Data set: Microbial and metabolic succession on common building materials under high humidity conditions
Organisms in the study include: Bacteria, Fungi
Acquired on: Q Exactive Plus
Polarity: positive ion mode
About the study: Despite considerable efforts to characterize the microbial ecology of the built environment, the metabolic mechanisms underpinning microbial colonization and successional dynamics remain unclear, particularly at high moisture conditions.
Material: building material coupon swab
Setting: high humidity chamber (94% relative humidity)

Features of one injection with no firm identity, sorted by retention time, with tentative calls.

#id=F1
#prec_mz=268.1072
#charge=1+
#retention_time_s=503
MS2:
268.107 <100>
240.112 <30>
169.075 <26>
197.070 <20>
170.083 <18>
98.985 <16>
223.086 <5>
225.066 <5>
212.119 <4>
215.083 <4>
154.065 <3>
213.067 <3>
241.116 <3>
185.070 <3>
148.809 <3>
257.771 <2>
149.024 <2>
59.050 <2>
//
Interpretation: Ion C15H14N3O2+, likely [M+H]+ of C15H13N3O2; structure open.
Peak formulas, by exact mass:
- 268.107 = C15H14N3O2+ (precursor)
- 225.066 = C13H9N2O2+
- 223.086 = C14H11N2O+
- 213.067 = C12H9N2O2+
- 212.119 = C13H14N3+
- 197.070 = C12H9N2O+
- 170.083 = C11H10N2+•
- 169.075 = C11H9N2+
- 154.065 = C11H8N+
- 59.050 = C3H7O+

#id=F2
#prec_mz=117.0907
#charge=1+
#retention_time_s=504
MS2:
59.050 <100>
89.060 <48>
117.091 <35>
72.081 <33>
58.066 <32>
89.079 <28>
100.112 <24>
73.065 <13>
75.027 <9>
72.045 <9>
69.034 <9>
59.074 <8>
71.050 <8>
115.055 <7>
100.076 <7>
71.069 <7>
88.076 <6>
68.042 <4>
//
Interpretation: Ion formula probably C6H13O2+.
Peak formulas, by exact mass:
- 117.091 = C6H13O2+ (precursor)
- 89.060 = C4H9O2+
- 73.065 = C4H9O+
- 71.050 = C4H7O+
- 69.034 = C4H5O+
- 59.050 = C3H7O+

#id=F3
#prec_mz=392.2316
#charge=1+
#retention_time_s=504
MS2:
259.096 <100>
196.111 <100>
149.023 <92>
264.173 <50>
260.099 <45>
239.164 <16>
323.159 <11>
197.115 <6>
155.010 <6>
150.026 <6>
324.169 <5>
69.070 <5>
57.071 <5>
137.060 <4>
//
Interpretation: Ion C24H30N3O2+, likely [M+H]+ of C24H29N3O2; structure open.
Peak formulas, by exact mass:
- 264.173 = C19H22N+
- 196.111 = C14H14N+
- 137.060 = C8H9O2+
- 69.070 = C5H9+
- 57.071 = C4H9+

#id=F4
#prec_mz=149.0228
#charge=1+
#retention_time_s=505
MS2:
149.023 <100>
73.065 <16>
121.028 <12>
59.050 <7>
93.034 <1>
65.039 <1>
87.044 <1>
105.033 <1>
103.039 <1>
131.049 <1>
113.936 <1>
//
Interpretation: Composition C8H5O3+; not identified further. This scan alone may not settle the call.

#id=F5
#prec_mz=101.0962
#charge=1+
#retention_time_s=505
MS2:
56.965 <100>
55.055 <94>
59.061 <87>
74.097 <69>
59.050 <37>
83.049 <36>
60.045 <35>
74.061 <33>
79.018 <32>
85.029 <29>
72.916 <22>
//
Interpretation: Ion formula probably C6H13O+. This scan alone may not settle the call. Much of the strong signal is not assigned to this ion.

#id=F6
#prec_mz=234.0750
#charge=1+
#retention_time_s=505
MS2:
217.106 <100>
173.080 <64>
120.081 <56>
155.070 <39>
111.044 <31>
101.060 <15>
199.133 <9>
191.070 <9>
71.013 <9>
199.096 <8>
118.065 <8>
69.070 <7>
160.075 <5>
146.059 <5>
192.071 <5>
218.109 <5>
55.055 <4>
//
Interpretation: Ion formula probably C12H12NO4+. This ion alone may not settle the call. Much of the strong signal is not assigned to this ion.

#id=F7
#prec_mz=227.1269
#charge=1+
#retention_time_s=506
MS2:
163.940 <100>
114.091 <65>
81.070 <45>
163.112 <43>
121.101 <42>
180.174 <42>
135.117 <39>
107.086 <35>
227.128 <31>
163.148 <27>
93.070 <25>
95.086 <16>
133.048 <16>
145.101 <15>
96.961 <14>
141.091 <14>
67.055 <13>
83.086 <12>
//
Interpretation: Ion formula probably C12H19O4+.
Peak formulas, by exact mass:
- 227.128 = C12H19O4+ (precursor)
- 163.112 = C11H15O+
- 145.101 = C11H13+
- 141.091 = C8H13O2+
- 135.117 = C10H15+
- 121.101 = C9H13+
- 107.086 = C8H11+
- 95.086 = C7H11+
- 93.070 = C7H9+
- 83.086 = C6H11+
- 81.070 = C6H9+
- 67.055 = C5H7+

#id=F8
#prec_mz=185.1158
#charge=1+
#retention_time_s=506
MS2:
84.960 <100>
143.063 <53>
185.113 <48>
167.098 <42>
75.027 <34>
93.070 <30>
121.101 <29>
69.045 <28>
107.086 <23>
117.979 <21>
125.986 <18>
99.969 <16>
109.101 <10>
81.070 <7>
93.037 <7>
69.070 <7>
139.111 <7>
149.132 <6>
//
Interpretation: Composition C10H17O3+; not identified further. This scan alone may not settle the call. Much of the strong signal is not assigned to this ion.

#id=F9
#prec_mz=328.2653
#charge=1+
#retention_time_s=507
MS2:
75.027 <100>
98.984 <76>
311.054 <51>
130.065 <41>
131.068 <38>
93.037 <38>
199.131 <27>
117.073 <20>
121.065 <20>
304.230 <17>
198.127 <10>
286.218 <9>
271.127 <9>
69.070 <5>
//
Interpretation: Low-mass fragments fit 121.065 C8H9O+.

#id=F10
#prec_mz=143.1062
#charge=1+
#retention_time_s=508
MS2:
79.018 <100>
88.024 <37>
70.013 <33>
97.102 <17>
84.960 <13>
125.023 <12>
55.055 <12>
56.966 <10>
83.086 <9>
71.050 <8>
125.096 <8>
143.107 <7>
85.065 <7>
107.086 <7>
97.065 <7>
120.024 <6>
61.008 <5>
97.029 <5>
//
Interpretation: Ion C8H15O2+, likely [M+H]+ of C8H14O2; structure open. Much of the strong signal is not assigned to this ion.

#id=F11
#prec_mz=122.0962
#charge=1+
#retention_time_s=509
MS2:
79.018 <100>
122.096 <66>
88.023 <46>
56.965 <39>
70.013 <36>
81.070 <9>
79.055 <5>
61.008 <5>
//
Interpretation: Composition C8H12N+; not identified further. This scan alone may not settle the call. Much of the strong signal is not assigned to this ion.

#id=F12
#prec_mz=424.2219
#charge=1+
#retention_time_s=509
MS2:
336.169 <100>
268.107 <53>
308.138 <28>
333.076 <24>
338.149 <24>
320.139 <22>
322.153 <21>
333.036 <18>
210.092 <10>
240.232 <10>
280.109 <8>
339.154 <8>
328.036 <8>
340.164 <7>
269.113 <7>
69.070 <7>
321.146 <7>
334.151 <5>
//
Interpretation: Ion C24H30N3O4+, likely [M+H]+ of C24H29N3O4; structure open.
Peak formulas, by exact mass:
- 340.164 = C19H22N3O3+
- 338.149 = C19H20N3O3+
- 322.153 = C19H20N3O2+
- 320.139 = C19H18N3O2+
- 308.138 = C18H18N3O2+
- 280.109 = C16H14N3O2+
- 268.107 = C15H14N3O2+
- 210.092 = C14H12NO+
- 69.070 = C5H9+

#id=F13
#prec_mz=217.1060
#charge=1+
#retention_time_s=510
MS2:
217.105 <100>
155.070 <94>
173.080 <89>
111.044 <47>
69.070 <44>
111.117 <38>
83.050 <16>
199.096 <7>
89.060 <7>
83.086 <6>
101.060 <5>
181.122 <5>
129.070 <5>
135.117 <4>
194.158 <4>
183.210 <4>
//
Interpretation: Ranked ion formulas (unconfirmed): C10H17O5+, score 0.83. If right, neutral C10H16O5, [M+H]+. If C10H17O5+: peaks explained: 199.096 C10H15O4+, 173.080 C8H13O4+, 155.070 C8H11O3+, 111.117 C8H15+, 111.044 C6H7O2+, 101.060 C5H9O2+, 89.060 C4H9O2+, 83.086 C6H11+, 83.050 C5H7O+, 69.070 C5H9+.

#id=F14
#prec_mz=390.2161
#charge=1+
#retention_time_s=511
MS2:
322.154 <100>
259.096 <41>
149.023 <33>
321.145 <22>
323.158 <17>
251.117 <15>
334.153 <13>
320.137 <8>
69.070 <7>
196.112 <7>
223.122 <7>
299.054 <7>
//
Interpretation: Ion formula probably C24H28N3O2+. This scan alone may not settle the call.

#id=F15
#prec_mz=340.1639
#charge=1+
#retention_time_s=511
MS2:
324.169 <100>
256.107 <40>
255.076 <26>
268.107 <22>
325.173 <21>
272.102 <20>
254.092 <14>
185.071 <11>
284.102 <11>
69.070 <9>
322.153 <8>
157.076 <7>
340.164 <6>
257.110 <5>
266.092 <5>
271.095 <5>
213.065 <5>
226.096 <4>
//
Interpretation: Ion C19H22N3O3+, likely [M+H]+ of C19H21N3O3; structure open.
Peak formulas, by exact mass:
- 340.164 = C19H22N3O3+ (precursor)
- 284.102 = C15H14N3O3+
- 272.102 = C14H14N3O3+
- 268.107 = C15H14N3O2+
- 266.092 = C15H12N3O2+
- 256.107 = C14H14N3O2+
- 255.076 = C14H11N2O3+
- 254.092 = C14H12N3O2+
- 213.065 = C12H9N2O2+
- 185.071 = C11H9N2O+
- 157.076 = C10H9N2+
- 69.070 = C5H9+
Candidates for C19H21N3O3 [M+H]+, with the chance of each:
- Cristatumin A, C=CC(C)(C)c1[nH]c2ccccc2c1C=C1NC(=O)C(CO)NC1=O: 21%
- C=CC(C)(C)c1[nH]c2ccccc2c1C=C1NC(=O)C(C)(O)NC1=O: 4%
- something else: 75%

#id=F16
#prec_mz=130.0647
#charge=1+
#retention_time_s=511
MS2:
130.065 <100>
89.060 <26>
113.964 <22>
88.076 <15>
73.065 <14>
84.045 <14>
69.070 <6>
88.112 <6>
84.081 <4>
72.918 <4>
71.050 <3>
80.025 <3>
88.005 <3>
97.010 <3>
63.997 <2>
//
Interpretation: Ion formula probably C9H8N+. This spectrum alone may not be enough to confirm it.

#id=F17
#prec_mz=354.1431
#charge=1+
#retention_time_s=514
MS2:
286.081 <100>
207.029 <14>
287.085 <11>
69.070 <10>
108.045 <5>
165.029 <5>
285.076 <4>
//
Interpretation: Ion C19H20N3O4+, likely [M+H]+ of C19H19N3O4; structure open.
Peak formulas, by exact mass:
- 286.081 = C14H12N3O4+
- 165.029 = C7H5N2O3+
- 108.045 = C6H6NO+
- 69.070 = C5H9+

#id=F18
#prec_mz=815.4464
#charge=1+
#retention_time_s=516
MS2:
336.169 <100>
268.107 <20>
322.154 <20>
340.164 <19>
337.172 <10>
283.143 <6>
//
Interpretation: Ion formula probably C48H59N6O6+. This ion alone may not settle the call.
Peak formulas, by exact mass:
- 283.143 = C17H19N2O2+
- 268.107 = C15H14N3O2+

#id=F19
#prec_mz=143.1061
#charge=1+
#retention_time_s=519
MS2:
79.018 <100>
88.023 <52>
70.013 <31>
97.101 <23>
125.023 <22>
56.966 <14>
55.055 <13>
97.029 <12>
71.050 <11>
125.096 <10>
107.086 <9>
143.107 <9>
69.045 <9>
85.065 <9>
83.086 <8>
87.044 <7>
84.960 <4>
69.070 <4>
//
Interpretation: Ion C8H15O2+, likely [M+H]+ of C8H14O2; structure open. Much of the strong signal is not assigned to this ion.

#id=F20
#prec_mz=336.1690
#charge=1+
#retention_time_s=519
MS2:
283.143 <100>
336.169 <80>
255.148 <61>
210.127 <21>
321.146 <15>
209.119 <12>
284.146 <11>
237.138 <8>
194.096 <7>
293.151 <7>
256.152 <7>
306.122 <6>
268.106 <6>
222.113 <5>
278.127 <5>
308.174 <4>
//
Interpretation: Ion formula probably C20H22N3O2+. Possibly formed in the source.
Peak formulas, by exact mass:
- 336.169 = C20H22N3O2+ (precursor)
- 321.146 = C19H19N3O2+•
- 308.174 = C19H22N3O+
- 283.143 = C17H19N2O2+
- 278.127 = C17H16N3O+
- 255.148 = C16H19N2O+
- 237.138 = C16H17N2+
- 210.127 = C15H16N+
- 209.119 = C15H15N+•
- 194.096 = C14H12N+

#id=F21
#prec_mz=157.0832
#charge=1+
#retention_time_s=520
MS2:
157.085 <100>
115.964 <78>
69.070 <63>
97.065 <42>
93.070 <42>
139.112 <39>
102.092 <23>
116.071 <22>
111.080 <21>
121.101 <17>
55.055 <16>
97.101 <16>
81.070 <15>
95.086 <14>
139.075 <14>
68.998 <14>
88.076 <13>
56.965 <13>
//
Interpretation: Ion formula probably C6H14NaO3+. This ion alone may not settle the call.

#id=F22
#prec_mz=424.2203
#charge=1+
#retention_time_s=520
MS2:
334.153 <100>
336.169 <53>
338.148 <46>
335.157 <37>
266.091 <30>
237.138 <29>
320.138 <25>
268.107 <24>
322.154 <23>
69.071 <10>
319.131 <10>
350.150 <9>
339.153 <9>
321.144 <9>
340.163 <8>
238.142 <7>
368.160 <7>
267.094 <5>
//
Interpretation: Ion C24H30N3O4+, likely [M+H]+ of C24H29N3O4; structure open. This scan alone may not settle the call.
Peak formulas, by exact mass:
- 368.160 = C20H22N3O4+
- 350.150 = C20H20N3O3+
- 336.169 = C20H22N3O2+
- 334.153 = C20H20N3O2+
- 322.154 = C19H20N3O2+
- 320.138 = C19H18N3O2+
- 268.107 = C15H14N3O2+
- 266.091 = C15H12N3O2+
- 237.138 = C16H17N2+
- 69.071 = C5H9+

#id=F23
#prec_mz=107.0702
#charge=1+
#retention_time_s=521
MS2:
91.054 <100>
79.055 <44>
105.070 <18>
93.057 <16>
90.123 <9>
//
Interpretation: Composition C4H11O3+; not identified further. This scan alone may not settle the call. Much of the strong signal is not assigned to this ion.

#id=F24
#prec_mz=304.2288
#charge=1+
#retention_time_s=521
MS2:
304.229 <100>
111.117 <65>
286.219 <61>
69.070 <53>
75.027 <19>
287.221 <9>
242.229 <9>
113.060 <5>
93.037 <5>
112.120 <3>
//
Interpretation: Ranked ion formulas (unconfirmed): C16H34NO2S+, score 0.44. Neutral losses: H2O to 286.219. Low-mass fragments fit 113.060 C6H9O2+, 111.117 C8H15+, 69.070 C5H9+.

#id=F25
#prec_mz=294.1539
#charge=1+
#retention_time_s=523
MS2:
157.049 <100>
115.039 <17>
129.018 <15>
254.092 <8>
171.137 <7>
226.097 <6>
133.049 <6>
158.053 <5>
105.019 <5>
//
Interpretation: Likely Triethyl citrate, CCOC(=O)CC(O)(CC(=O)OCC)C(=O)OCC (C12H20O7, [M+NH4]+). Class: Carboxylic acids and derivatives.
Peak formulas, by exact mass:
- 171.137 = C10H19O2+
- 157.049 = C7H9O4+
- 133.049 = C5H9O4+
- 129.018 = C5H5O4+
- 115.039 = C5H7O3+
- 105.019 = C3H5O4+
Candidates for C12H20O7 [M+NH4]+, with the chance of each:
- Triethyl citrate, CCOC(=O)CC(O)(CC(=O)OCC)C(=O)OCC: 87%
- something else: 13%
